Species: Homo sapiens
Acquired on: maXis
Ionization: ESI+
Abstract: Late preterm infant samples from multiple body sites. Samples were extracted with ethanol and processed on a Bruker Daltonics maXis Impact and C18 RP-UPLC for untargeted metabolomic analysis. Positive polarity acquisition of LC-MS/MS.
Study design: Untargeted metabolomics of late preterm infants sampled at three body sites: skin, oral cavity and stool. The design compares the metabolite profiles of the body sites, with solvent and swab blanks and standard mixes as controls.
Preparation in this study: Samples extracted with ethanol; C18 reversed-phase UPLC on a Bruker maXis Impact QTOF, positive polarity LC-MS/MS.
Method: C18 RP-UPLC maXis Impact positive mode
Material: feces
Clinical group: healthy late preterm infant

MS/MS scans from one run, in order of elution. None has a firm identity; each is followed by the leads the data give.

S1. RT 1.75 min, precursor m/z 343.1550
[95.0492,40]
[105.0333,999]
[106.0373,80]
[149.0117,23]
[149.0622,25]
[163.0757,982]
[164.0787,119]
[M+H]+ of C20H22O5; best candidate, uncertain: Di(propylene glycol) dibenzoate, CC(COCC(C)OC(=O)c1ccccc1)OC(=O)c1ccccc1. Class: Benzene and substituted derivatives. (p = 0.61).
Candidates for C20H22O5 [M+H]+, with the chance of each: Di(propylene glycol) dibenzoate, CC(COCC(C)OC(=O)c1ccccc1)OC(=O)c1ccccc1 0.61 | 2-(2-benzoyloxypropoxy)propyl benzoate, CC(COC(=O)c1ccccc1)OCC(C)OC(=O)c1ccccc1 0.11 | 3-(3-benzoyloxypropoxy)propyl benzoate, O=C(OCCCOCCCOC(=O)c1ccccc1)c1ccccc1 0.10 | 2-(1-benzoyloxypropan-2-yloxy)propyl benzoate, CC(COC(=O)c1ccccc1)OC(C)COC(=O)c1ccccc1 0.09 | none of these 0.09
Peaks: 163.0757: C10H11O2+ | 105.0333: C7H5O+ | 95.0492: C6H7O+

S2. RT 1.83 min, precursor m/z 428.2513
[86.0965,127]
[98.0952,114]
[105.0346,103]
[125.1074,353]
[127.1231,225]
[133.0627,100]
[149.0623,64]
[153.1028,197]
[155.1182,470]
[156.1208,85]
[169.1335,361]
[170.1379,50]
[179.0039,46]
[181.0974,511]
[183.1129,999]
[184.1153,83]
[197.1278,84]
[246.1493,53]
C19H34N5O6+; most likely C19H33N5O6 as [M+H]+. No structure assigned. Class: Carboxylic acids and derivatives. (p = 0.86).
Peaks: 246.1493: C15H20NO2+ | 183.1129: C9H15N2O2+ | 181.0974: C9H13N2O2+ | 169.1335: C9H17N2O+ | 155.1182: C8H15N2O+ | 153.1028: C8H13N2O+ | 133.0627: C4H9N2O3+ | 127.1231: C7H15N2+ | 125.1074: C7H13N2+ | 105.0346: C7H5O+ | 98.0952: C6H12N+ | 86.0965: C5H12N+

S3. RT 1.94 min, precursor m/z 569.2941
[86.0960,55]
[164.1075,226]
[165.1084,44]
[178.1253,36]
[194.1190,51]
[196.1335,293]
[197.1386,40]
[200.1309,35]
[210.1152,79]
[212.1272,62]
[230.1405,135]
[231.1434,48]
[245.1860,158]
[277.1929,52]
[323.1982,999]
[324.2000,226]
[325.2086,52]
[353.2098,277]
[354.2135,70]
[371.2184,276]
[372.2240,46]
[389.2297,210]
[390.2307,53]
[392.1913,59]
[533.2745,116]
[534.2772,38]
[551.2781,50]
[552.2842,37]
Neutral losses: 2 H2O to 533.2745, C6H12O6 to 389.2297, C12H20O10 to 245.1860. Fragments with one fitting formula: 86.0960 C5H12N+.

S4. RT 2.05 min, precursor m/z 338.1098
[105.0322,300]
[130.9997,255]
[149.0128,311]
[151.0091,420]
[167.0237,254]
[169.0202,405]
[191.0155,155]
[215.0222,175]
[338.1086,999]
Ion formula probably C18H18NaO5+. The selected precursor is its M+1 isotope peak.

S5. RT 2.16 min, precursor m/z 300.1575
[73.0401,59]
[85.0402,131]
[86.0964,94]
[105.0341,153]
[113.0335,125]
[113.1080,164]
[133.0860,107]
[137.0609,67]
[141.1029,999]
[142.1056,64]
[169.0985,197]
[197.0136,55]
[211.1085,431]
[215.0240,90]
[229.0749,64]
C13H22N3O5+; most likely C13H21N3O5 as [M+H]+. No structure assigned. Class: Carboxylic acids and derivatives. (p = 0.71).
Peaks: 211.1085: C10H15N2O3+ (loss of C3H7NO2) | 169.0985: C8H13N2O2+ | 141.1029: C7H13N2O+ | 137.0609: C8H9O2+ | 133.0860: C6H13O3+ | 113.1080: C6H13N2+ | 113.0335: C4H5N2O2+ | 105.0341: C7H5O+ | 86.0964: C5H12N+ | 85.0402: C3H5N2O+ | 73.0401: C2H5N2O+

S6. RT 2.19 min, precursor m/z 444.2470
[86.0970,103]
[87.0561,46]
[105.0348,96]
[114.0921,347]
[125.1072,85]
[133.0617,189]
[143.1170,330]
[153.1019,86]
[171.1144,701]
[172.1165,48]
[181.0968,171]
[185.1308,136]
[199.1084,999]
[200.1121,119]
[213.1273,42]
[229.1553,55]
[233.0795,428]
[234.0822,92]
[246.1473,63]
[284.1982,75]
C19H34N5O7+; most likely C19H33N5O7 as [M+H]+. No structure assigned. (p = 0.81).
Peaks: 284.1982: C14H26N3O3+ | 229.1553: C11H21N2O3+ | 213.1273: C15H17O+ | 199.1084: C9H15N2O3+ | 185.1308: C9H17N2O2+ | 181.0968: C9H13N2O2+ | 171.1144: C8H15N2O2+ | 153.1019: C8H13N2O+ | 133.0617: C4H9N2O3+ | 125.1072: C7H13N2+ | 114.0921: C6H12NO+ | 105.0348: C7H5O+ | 87.0561: C3H7N2O+ | 86.0970: C5H12N+

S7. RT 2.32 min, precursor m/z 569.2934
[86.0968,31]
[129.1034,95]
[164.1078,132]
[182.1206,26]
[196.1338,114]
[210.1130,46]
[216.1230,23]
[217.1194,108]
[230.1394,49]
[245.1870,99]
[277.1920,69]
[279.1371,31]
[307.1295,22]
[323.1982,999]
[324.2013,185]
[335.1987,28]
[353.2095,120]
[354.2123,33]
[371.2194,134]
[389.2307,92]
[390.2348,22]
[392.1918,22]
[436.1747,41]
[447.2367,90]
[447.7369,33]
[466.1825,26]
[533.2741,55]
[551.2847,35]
Tentative formulas, best first: C28H45N2O8S+ (score 0.18, explains 97%).

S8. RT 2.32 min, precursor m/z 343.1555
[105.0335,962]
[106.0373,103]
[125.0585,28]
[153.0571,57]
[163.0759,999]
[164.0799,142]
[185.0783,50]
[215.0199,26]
[M+H]+ of C20H22O5; best candidate, uncertain: Di(propylene glycol) dibenzoate, CC(COCC(C)OC(=O)c1ccccc1)OC(=O)c1ccccc1. Class: Benzene and substituted derivatives. (p = 0.61).
Candidates for C20H22O5 [M+H]+, with the chance of each: Di(propylene glycol) dibenzoate, CC(COCC(C)OC(=O)c1ccccc1)OC(=O)c1ccccc1 0.61 | 2-(2-benzoyloxypropoxy)propyl benzoate, CC(COC(=O)c1ccccc1)OCC(C)OC(=O)c1ccccc1 0.11 | 3-(3-benzoyloxypropoxy)propyl benzoate, O=C(OCCCOCCCOC(=O)c1ccccc1)c1ccccc1 0.10 | 2-(1-benzoyloxypropan-2-yloxy)propyl benzoate, CC(COC(=O)c1ccccc1)OC(C)COC(=O)c1ccccc1 0.09 | none of these 0.09
Peaks: 163.0759: C10H11O2+ | 105.0335: C7H5O+

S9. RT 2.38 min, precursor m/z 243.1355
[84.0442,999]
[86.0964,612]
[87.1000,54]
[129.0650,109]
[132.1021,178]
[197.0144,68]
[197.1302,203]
The ion is C11H19N2O4+. Class: Carboxylic acids and derivatives. A better scan would help confirm this. (p = 0.97).
Peaks: 197.1302: C10H17N2O2+ (loss of CH2O2) | 132.1021: C6H14NO2+ | 129.0650: C5H9N2O2+ | 86.0964: C5H12N+ | 84.0442: C4H6NO+

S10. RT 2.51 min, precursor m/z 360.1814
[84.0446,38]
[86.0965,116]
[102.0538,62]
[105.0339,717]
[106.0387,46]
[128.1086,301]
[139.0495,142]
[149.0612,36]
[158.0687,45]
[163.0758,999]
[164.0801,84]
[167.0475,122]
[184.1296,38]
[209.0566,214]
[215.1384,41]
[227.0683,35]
Ion formula probably C20H26NO5+. A better scan would help confirm this. (p = 0.81).
Candidates for C20H22O5 [M+NH4]+, with the chance of each: Di(propylene glycol) dibenzoate, CC(COCC(C)OC(=O)c1ccccc1)OC(=O)c1ccccc1 0.09 | 2-(2-benzoyloxypropoxy)propyl benzoate, CC(COC(=O)c1ccccc1)OCC(C)OC(=O)c1ccccc1 0.03 | 3-(2-benzoyloxypropoxy)propyl benzoate, CC(COCCCOC(=O)c1ccccc1)OC(=O)c1ccccc1 0.03 | none of these 0.85
Peaks: 163.0758: C10H11O2+ | 128.1086: C7H14NO+ | 105.0339: C7H5O+ | 102.0538: C4H8NO2+ | 86.0965: C5H12N+

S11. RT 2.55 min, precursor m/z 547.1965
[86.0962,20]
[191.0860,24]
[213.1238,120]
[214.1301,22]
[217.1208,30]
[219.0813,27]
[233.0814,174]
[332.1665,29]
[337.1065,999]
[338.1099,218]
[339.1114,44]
Tentative formulas, best first: C26H31N2O11+ (score 0.12, explains 94%).

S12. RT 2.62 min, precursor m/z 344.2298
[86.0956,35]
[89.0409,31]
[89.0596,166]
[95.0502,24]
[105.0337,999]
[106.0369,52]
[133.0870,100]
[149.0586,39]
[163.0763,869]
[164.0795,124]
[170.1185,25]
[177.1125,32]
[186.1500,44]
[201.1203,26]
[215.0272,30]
[M+NH4]+ of C14H30O8, probably heptaethylene glycol, OCCOCCOCCOCCOCCOCCOCCO. Class: Organooxygen compounds. (p = 0.86).
Candidates for C14H30O8 [M+NH4]+, with the chance of each: heptaethylene glycol, OCCOCCOCCOCCOCCOCCOCCO 0.86 | none of these 0.14
Peaks: 186.1500: C10H20NO2+ | 163.0763: C10H11O2+ | 133.0870: C6H13O3+ | 105.0337: C7H5O+ | 89.0596: C4H9O2+

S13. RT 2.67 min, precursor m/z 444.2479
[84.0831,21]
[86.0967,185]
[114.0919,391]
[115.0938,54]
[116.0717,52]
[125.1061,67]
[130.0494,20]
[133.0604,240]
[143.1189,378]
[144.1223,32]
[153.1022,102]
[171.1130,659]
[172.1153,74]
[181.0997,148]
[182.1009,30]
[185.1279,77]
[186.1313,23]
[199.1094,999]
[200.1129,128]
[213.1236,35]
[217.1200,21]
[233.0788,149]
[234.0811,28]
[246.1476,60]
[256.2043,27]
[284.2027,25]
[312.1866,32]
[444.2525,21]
C19H34N5O7+; most likely C19H33N5O7 as [M+H]+. No structure assigned. (p = 0.82).
Peaks: 233.0788: C8H13N2O6+ | 199.1094: C9H15N2O3+ | 181.0997: C9H13N2O2+ | 171.1130: C8H15N2O2+ | 153.1022: C8H13N2O+ | 143.1189: C7H15N2O+ | 133.0604: C4H9N2O3+ | 125.1061: C7H13N2+ | 116.0717: C5H10NO2+ | 114.0919: C6H12NO+ | 86.0967: C5H12N+

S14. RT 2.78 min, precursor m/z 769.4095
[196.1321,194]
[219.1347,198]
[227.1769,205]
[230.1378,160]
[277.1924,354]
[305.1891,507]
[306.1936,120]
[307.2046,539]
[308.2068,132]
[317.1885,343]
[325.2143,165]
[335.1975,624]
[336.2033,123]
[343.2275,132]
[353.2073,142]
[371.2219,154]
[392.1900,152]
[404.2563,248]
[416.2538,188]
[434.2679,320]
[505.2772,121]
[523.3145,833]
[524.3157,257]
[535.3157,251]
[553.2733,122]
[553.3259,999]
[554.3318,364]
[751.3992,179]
Neutral losses: H2O to 751.3992.

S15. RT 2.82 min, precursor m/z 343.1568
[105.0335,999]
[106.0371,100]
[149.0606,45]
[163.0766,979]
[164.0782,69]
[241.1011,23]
[M+H]+ of C20H22O5; best candidate, uncertain: Di(propylene glycol) dibenzoate, CC(COCC(C)OC(=O)c1ccccc1)OC(=O)c1ccccc1. Class: Benzene and substituted derivatives. (p = 0.61).
Candidates for C20H22O5 [M+H]+, with the chance of each: Di(propylene glycol) dibenzoate, CC(COCC(C)OC(=O)c1ccccc1)OC(=O)c1ccccc1 0.61 | 2-(2-benzoyloxypropoxy)propyl benzoate, CC(COC(=O)c1ccccc1)OCC(C)OC(=O)c1ccccc1 0.11 | 3-(3-benzoyloxypropoxy)propyl benzoate, O=C(OCCCOCCCOC(=O)c1ccccc1)c1ccccc1 0.10 | 2-(1-benzoyloxypropan-2-yloxy)propyl benzoate, CC(COC(=O)c1ccccc1)OC(C)COC(=O)c1ccccc1 0.09 | none of these 0.09
Peaks: 163.0766: C10H11O2+ | 149.0606: C9H9O2+ | 105.0335: C7H5O+
